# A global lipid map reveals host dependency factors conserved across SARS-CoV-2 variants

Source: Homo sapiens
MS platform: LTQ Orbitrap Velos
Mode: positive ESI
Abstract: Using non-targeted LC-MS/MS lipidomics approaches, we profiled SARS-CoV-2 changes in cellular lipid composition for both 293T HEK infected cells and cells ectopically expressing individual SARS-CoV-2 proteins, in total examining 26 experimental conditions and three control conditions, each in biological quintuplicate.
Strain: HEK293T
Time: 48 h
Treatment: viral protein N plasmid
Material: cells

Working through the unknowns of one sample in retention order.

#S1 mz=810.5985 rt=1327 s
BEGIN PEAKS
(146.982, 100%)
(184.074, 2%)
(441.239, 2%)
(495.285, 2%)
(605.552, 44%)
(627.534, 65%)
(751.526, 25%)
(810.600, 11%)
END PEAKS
The ion is C44H86NNaO8P+. This scan alone may not settle the call.
Fragment ions: 146.982 C2H5NaO4P+; 605.552 C39H73O4+; 751.526 C41H77NaO8P+; 810.600 C44H86NNaO8P+ (precursor)

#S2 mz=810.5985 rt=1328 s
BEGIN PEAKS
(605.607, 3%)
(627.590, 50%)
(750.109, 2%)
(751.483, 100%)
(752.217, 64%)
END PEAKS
The ion is C44H86NNaO8P+. This scan alone may not settle the call. Some main peaks are unassigned, so the spectrum may be mixed.

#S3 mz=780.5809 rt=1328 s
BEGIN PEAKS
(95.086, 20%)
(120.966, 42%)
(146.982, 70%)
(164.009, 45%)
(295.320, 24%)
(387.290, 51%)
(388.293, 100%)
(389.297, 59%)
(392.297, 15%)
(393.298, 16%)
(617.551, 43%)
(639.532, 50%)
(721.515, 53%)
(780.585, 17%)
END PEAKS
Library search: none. No confident formula. Fragments with one fitting formula: 95.086 C7H11+.
